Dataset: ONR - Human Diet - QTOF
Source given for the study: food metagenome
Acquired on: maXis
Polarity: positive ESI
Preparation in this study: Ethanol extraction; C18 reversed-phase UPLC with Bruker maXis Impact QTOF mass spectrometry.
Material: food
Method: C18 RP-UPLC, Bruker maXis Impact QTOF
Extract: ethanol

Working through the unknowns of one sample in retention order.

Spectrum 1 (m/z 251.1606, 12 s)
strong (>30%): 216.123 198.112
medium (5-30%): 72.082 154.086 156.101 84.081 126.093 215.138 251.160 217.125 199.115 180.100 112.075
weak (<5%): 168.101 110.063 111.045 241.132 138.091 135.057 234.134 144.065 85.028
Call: Mass differences fit H2O + NH3 to 216.123. Fragments with one fitting formula: 84.081 C5H10N+. Formula candidates: C10H23N2O5+, score 0.09.

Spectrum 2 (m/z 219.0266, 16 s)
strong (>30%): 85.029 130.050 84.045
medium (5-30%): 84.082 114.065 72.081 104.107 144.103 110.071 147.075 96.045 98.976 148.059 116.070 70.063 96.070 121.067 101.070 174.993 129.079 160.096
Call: Fragments with one fitting formula: 130.050 C5H8NO3+, 110.071 C5H8N3+.

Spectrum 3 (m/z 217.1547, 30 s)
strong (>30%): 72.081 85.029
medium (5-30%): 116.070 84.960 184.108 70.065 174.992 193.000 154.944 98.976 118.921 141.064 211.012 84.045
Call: Ion C10H21N2O3+, likely [M+H]+ of C10H20N2O3; structure open. Likely class: Carboxylic acids and derivatives. Confidence 0.88.
Fragment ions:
70.065 C4H8N+
72.081 C4H10N+
84.045 C4H6NO+
85.029 C4H5O2+
116.070 C5H10NO2+
Candidates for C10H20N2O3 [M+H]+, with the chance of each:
Valylvaline, CC(C)C(N)C(=O)NC(C(=O)O)C(C)C: 21%
2-(2-aminopentanoylamino)-3-methylbutanoic acid, CCCC(N)C(=O)NC(C(=O)O)C(C)C: 3%
something else: 76%

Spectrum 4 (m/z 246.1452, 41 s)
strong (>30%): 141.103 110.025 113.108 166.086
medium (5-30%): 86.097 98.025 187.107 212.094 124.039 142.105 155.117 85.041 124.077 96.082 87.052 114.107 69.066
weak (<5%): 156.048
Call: [M+H]+ of C10H19N3O4; a weak lead is Asn-Leu, CC(C)CC(NC(=O)C(N)CC(N)=O)C(=O)O or something close to it. Likely class: Carboxylic acids and derivatives. Confidence 0.65.
Fragment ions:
85.041 C3H5N2O+
86.097 C5H12N+
96.082 C6H10N+
98.025 C4H4NO2+
110.025 C5H4NO2+
113.108 C6H13N2+
124.039 C6H6NO2+
124.077 C7H10NO+
141.103 C7H13N2O+
155.117 C8H15N2O+ (C2H5NO3 lost)
166.086 C9H12NO2+ (CH8N2O2 lost)
187.107 C8H15N2O3+ (C2H5NO lost)
Candidates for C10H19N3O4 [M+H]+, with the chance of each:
Asn-Leu, CC(C)CC(NC(=O)C(N)CC(N)=O)C(=O)O: 65%
Asparaginyl-Isoleucine, CCC(C)C(NC(=O)C(N)CC(N)=O)C(=O)O: 4%
something else: 31%

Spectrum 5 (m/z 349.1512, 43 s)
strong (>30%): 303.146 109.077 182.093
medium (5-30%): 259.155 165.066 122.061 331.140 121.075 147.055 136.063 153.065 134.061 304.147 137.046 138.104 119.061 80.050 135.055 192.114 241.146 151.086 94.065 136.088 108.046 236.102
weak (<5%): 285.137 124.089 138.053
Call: Ion C16H21N4O5+, likely [M+H]+ of C16H20N4O5; structure open. Confidence 0.84.
Fragment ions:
80.050 C5H6N+
94.065 C6H8N+
109.077 C6H9N2+
119.061 C7H7N2+
121.075 C7H9N2+
134.061 C8H8NO+
135.055 C7H7N2O+
136.063 C7H8N2O+•
136.088 C7H10N3+
137.046 C5H5N4O+
138.104 C7H12N3+
147.055 C8H7N2O+
151.086 C8H11N2O+
165.066 C8H9N2O2+
182.093 C8H12N3O2+
192.114 C10H14N3O+
259.155 C14H19N4O+ (C2H2O4 lost)
303.146 C15H19N4O3+ (CH2O2 lost)
331.140 C16H19N4O4+ (H2O lost)

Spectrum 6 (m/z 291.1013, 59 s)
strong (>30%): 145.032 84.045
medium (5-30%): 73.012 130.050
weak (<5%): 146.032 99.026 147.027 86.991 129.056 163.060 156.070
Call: Likely Glutamyl-S-allylcysteine, C=CCSCC(NC(=O)CCC(N)C(=O)O)C(=O)O (C11H18N2O5S, [M+H]+). Likely class: Carboxylic acids and derivatives. Confidence 0.83.
Fragment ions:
84.045 C4H6NO+
99.026 C5H7S+
130.050 C5H8NO3+
145.032 C6H9O2S+
Candidates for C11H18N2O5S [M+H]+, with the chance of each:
Glutamyl-S-allylcysteine, C=CCSCC(NC(=O)CCC(N)C(=O)O)C(=O)O: 83%
something else: 17%

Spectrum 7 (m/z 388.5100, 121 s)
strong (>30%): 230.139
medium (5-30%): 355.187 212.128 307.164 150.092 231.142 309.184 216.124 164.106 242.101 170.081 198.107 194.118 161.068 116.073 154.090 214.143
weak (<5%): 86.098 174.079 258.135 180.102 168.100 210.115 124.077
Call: Fragments with one fitting formula: 170.081 C8H12NO3+, 150.092 C9H12NO+.

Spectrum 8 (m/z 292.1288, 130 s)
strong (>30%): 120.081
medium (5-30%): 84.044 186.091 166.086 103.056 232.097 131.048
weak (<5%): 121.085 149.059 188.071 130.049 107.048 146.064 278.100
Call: Fragments with one fitting formula: 120.081 C8H10N+, 84.044 C4H6NO+. Commonly read as 120.081 (phenylalanine immonium), 84.044 (glutamate or glutamine fragment), though other structures fit. Formula candidates: C14H18N3O4+, score 0.25.

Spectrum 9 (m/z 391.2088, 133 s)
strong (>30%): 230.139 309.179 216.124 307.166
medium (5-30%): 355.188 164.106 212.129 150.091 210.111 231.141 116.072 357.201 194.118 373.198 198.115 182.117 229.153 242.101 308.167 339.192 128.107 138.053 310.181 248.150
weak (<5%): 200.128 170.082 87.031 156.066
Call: Ion C17H31N2O8+, likely [M+H]+ of C17H30N2O8; structure open. Likely class: Carboxylic acids and derivatives. Confidence 0.90.
Fragment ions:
128.107 C7H14NO+
150.091 C9H12NO+
156.066 C7H10NO3+
170.082 C8H12NO3+
182.117 C10H16NO2+
194.118 C11H16NO2+
200.128 C10H18NO3+
212.129 C11H18NO3+
216.124 C10H18NO4+
230.139 C11H20NO4+
248.150 C11H22NO5+
307.166 C16H23N2O4+ (CH8O4 lost)
355.188 C17H27N2O6+ (2 H2O lost)
373.198 C17H29N2O7+ (H2O lost)
Candidates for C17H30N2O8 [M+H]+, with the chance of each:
CC(C)CC(NCC(=O)C(O)C(O)C(O)CO)C(=O)N1CCCC1C(=O)O (in silico): 17%
CCC(C)C(NCC(=O)C(O)C(O)C(O)CO)C(=O)N1CCCC1C(=O)O (in silico): 3%
something else: 80%

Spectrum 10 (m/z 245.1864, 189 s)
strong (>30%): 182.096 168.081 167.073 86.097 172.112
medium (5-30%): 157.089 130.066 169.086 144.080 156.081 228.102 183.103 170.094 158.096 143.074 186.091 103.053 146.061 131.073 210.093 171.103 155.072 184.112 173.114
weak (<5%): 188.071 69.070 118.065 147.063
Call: Ion C12H25N2O3+, likely [M+H]+ of C12H24N2O3; structure open. Much of the strong signal is not assigned to this ion.

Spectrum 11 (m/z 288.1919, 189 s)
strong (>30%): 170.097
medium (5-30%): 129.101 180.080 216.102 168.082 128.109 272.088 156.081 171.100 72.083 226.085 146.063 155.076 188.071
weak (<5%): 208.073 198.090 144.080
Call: Not annotated.

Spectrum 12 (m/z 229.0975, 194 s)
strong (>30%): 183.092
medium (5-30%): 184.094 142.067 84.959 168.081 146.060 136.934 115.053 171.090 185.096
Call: Likely CC1=NC(C(=O)O)Cc2c1[nH]c1ccccc21 (C13H12N2O2, [M+H]+). Confidence 0.71.
Fragment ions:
146.060 C9H8NO+ (C4H5NO lost)
168.081 C12H10N+ (CH3NO2 lost)
183.092 C12H11N2+ (CH2O2 lost)
Candidates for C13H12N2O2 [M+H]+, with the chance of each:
CC1=NC(C(=O)O)Cc2c1[nH]c1ccccc21: 71%
something else: 29%

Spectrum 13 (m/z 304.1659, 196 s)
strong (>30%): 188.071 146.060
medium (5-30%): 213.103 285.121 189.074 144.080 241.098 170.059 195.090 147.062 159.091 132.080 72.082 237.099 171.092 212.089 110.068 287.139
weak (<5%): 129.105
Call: [M+H]+ of C16H21N3O3; a weak lead is Val-trp, CC(C)C(N)C(=O)NC(Cc1c[nH]c2ccccc12)C(=O)O or something close to it. Likely class: Carboxylic acids and derivatives. Confidence 0.60.
Fragment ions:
72.082 C4H10N+
144.080 C10H10N+
146.060 C9H8NO+
171.092 C11H11N2+
188.071 C11H10NO2+
213.103 C13H13N2O+ (C3H9NO2 lost)
241.098 C14H13N2O2+ (C2H9NO lost)
287.139 C16H19N2O3+ (NH3 lost)
Candidates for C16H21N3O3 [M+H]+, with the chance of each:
Val-trp, CC(C)C(N)C(=O)NC(Cc1c[nH]c2ccccc12)C(=O)O: 60%
2-(2-aminopentanoylamino)-3-(1H-indol-3-yl)propanoic acid, CCCC(N)C(=O)NC(Cc1c[nH]c2ccccc12)C(=O)O: 7%
tryptophylvaline, CC(C)C(NC(=O)C(N)Cc1c[nH]c2ccccc12)C(=O)O: 4%
something else: 29%

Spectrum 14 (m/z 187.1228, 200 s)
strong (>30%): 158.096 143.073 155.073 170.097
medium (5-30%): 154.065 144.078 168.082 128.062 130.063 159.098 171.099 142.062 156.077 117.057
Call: [M+H]+ of C12H14N2; best candidate, uncertain: Tetrahydroharman, CC1NCCc2c1[nH]c1ccccc21. Confidence 0.63.
Fragment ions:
128.062 C10H8+•
143.073 C10H9N+•
155.073 C11H9N+•
158.096 C11H12N+ (CH3N lost)
170.097 C12H12N+ (NH3 lost)
Candidates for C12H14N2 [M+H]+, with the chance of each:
Tetrahydroharman, CC1NCCc2c1[nH]c1ccccc21: 63%
1-methyl-2,3,4,5-tetrahydro-1H-pyrido[4,3-b]indole, CC1NCCc2[nH]c3ccccc3c21: 6%
something else: 31%

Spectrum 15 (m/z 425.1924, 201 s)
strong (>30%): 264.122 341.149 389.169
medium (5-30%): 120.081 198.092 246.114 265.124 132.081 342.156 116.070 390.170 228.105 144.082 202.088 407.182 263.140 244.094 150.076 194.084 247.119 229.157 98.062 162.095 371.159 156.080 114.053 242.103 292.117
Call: Ion C20H29N2O8+, likely [M+H]+ of C20H28N2O8; structure open.

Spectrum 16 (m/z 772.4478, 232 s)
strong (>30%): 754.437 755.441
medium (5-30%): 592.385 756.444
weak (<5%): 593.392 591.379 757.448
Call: Ion C39H66NO14+, likely [M+H]+ of C39H65NO14; structure open. Confidence 0.79.
Fragment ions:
592.385 C33H54NO8+
754.437 C39H64NO13+ (H2O lost)

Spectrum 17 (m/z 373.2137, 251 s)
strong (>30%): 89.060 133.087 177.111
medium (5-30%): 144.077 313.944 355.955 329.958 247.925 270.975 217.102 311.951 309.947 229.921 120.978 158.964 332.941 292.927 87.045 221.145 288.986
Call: Fragments with one fitting formula: 144.077 C5H10N3O2+, 133.087 C6H13O3+, 89.060 C4H9O2+. Commonly read as 133.087 (polyethylene glycol unit), 89.060 (polyethylene glycol unit), though other structures fit.

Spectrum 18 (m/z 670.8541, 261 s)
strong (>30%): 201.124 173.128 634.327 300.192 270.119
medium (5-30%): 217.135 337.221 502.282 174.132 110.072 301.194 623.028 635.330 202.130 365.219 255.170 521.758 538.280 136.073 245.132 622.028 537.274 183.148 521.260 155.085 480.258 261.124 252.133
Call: Fragments with one fitting formula: 173.128 C8H17N2O2+, 155.085 C12H11+.

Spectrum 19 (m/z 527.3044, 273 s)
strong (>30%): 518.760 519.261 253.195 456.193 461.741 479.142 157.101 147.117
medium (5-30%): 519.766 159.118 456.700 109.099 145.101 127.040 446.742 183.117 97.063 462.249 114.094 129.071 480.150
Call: Fragments with one fitting formula: 157.101 C12H13+, 147.117 C11H15+, 129.071 C10H9+.
